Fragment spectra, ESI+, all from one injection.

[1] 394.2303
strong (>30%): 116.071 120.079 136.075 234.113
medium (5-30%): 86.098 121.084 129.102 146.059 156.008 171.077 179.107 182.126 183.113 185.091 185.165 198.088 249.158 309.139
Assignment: Low-mass fragments fit 116.071 C5H10NO2+. Formula: undetermined. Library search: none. Eluted at 161 s.

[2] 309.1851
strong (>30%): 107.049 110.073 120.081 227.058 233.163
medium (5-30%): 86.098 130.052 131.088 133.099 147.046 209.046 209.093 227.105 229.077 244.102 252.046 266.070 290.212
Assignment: Low-mass fragments fit 120.081 C8H10N+. Formula: undetermined. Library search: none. Eluted at 213 s.

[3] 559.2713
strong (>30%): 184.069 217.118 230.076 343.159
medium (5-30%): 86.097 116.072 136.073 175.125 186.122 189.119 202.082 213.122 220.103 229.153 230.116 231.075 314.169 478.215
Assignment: Low-mass fragments fit 116.072 C5H10NO2+, 86.097 C5H12N+. Formula: undetermined. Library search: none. Eluted at 137 s.

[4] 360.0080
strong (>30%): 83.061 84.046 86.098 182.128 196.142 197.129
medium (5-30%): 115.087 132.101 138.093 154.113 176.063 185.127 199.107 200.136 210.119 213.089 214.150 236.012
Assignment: Low-mass fragments fit 115.087 C5H11N2O+, 84.046 C4H6NO+, 83.061 C4H7N2+. Formula: undetermined. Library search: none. Eluted at 114 s.

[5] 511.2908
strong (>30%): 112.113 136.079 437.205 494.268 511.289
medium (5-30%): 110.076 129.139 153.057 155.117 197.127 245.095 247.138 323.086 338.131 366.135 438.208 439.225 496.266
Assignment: Low-mass fragments fit 129.139 C7H17N2+, 112.113 C7H14N+. Formula: undetermined. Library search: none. Eluted at 131 s.

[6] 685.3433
strong (>30%): 116.069 159.091 [C10H11N2+] 212.128 [C11H18NO3+] 261.159 [C15H21N2O2+] 263.140 [C14H19N2O3+] 264.124 [C14H18NO4+] 282.132 289.151 [C11H21N4O5+] 311.174 [C19H23N2O2+] 339.169 [C20H23N2O3+] 341.185 [C20H25N2O3+] 359.194 369.178 387.193 486.237 516.246 631.306 632.317 [C32H46N3O10+ (loss of C3H3N)]
Assignment: Likely formula C35H48N4O10 ([M+H]+, ion C35H49N4O10+). Eluted at 237 s.
Candidates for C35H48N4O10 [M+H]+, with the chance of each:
  10% CC(C)CC(NC(=O)C(Cc1ccccc1)NCC(=O)C(O)C(O)C(O)CO)C(=O)NC(Cc1ccccc1)C(=O)N1CCCC1C(=O)O (in silico)
  4% CCC(C)C(NC(=O)C(Cc1ccccc1)NCC(=O)C(O)C(O)C(O)CO)C(=O)NC(Cc1ccccc1)C(=O)N1CCCC1C(=O)O (in silico)
  86% not listed

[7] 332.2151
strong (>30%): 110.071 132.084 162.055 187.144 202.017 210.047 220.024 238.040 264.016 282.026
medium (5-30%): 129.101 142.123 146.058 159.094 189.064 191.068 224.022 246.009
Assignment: Best ion formula, uncertain: C15H30N3O5+. A better scan would help confirm this. Much of the strong signal is not assigned to this ion. Eluted at 116 s.

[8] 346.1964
strong (>30%): 84.082 [C5H10N+] 86.098 110.072 120.084 127.085 [C6H11N2O+] 141.103 [C7H13N2O+] 142.087 [C7H12NO2+] 146.061 [C9H8NO+] 152.068 155.117 [C8H15N2O+] 156.104 187.107 [C8H15N2O3+] 201.123 [C9H17N2O3+] 215.138 [C10H19N2O3+] 240.138 284.012 302.027 330.116
Assignment: Best ion formula, uncertain: C15H28N3O6+. A better scan would help confirm this. Eluted at 150 s.
Candidates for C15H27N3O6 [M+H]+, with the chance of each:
  6% Leu-Asp-Val, CC(C)CC(N)C(=O)NC(CC(=O)O)C(=O)NC(C(=O)O)C(C)C
  6% Asp-Leu-Val, CC(C)CC(NC(=O)C(N)CC(=O)O)C(=O)NC(C(=O)O)C(C)C
  3% Asp-Ile-Val, CCC(C)C(NC(=O)C(N)CC(=O)O)C(=O)NC(C(=O)O)C(C)C
  85% not listed

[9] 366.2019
strong (>30%): 120.081 [C8H10N+] 162.091 [C10H12NO+] 207.111 [C11H15N2O2+]
medium (5-30%): 86.097 [C5H12N+] 107.048 121.063 121.086 132.078 144.081 [C10H10N+] 145.105 173.128 [C8H17N2O2+] 174.054 [C10H8NO2+] 186.064 221.161 249.093 251.125 320.197 [C17H26N3O3+ (loss of CH2O2)] 332.219
Assignment: Likely formula C18H27N3O5 ([M+H]+, ion C18H28N3O5+). Eluted at 198 s.
Candidates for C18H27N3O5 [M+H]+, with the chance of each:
  7% Ser-Phe-Ile, CCC(C)C(NC(=O)C(Cc1ccccc1)NC(=O)C(N)CO)C(=O)O
  7% Phe-Ser-Ile, CCC(C)C(NC(=O)C(CO)NC(=O)C(N)Cc1ccccc1)C(=O)O
  6% Leu-Ser-Phe, CC(C)CC(N)C(=O)NC(CO)C(=O)NC(Cc1ccccc1)C(=O)O
  5% Ser-Leu-Phe, CC(C)CC(NC(=O)C(N)CO)C(=O)NC(Cc1ccccc1)C(=O)O
  3% Ser-Phe-Leu, CC(C)CC(NC(=O)C(Cc1ccccc1)NC(=O)C(N)CO)C(=O)O
  72% not listed

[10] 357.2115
strong (>30%): 86.096 [C5H12N+] 116.070 [C5H10NO2+] 129.065 [C5H9N2O2+] 152.106 162.055 [C9H8NO2+] 169.135 [C9H17N2O+] 196.144 [C10H18N3O+] 197.127 [C10H17N2O2+] 214.155 [C10H20N3O2+] 264.015
medium (5-30%): 83.058 120.078 153.104 183.068 199.998 215.152 282.026 300.047
Assignment: Best ion formula, uncertain: C16H29N4O5+. A better scan would help confirm this. Eluted at 105 s.
Candidates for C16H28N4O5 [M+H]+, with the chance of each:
  10% Gln-Leu-Pro, CC(C)CC(NC(=O)C(N)CCC(N)=O)C(=O)N1CCCC1C(=O)O
  8% Gln-Ile-Pro, CCC(C)C(NC(=O)C(N)CCC(N)=O)C(=O)N1CCCC1C(=O)O
  5% Ile-Gln-Pro, CCC(C)C(N)C(=O)NC(CCC(N)=O)C(=O)N1CCCC1C(=O)O
  4% Leu-Gln-Pro, CC(C)CC(N)C(=O)NC(CCC(N)=O)C(=O)N1CCCC1C(=O)O
  73% not listed

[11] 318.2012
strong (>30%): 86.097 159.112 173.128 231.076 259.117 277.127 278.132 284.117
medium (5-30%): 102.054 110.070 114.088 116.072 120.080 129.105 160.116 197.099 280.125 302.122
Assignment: Best ion formula, uncertain: C14H28N3O5+. A better scan would help confirm this. Much of the strong signal is not assigned to this ion. Eluted at 128 s.

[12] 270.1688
strong (>30%): 107.086 [C8H11+] 135.116 [C10H15+] 254.210
medium (5-30%): 81.071 [C6H9+] 93.070 [C7H9+] 95.085 [C7H11+] 97.065 [C6H9O+] 105.069 [C8H9+] 117.070 [C9H9+] 119.086 [C9H11+] 121.098 131.085 [C10H11+] 133.102 [C10H13+] 135.079 149.131 153.128 [C10H17O+] 177.127 [C12H17O+ (loss of C2H7NO3)] 222.184
Assignment: Likely formula C14H23NO4 ([M+H]+, ion C14H24NO4+). A better scan would help confirm this. Eluted at 217 s.

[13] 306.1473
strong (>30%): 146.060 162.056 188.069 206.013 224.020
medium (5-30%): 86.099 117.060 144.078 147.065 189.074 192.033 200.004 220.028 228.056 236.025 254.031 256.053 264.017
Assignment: Ranked ion formulas (unconfirmed): C13H25NO5P+ (score 0.13, explains 44%). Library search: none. Eluted at 106 s.

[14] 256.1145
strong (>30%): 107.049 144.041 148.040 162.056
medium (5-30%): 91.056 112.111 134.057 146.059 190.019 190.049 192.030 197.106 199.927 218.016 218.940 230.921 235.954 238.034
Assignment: Low-mass fragments fit 112.111 C7H14N+. Formula: undetermined. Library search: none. Eluted at 104 s.

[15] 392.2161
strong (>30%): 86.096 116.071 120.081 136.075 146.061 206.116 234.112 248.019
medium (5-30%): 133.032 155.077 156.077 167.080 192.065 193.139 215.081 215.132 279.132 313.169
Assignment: Low-mass fragments fit 120.081 C8H10N+, 116.071 C5H10NO2+, 86.096 C5H12N+. Formula: undetermined. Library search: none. Eluted at 151 s.

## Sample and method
Source: Mus musculus
Instrument: maXis
This injection: material: feces; method: C18 reverse phase, positive ESI LC-MS/MS; time: day of treatment: d4; treatment: 6SL in drinking water; treatment stage: Treatment
Keywords: Metabolomics
MassIVE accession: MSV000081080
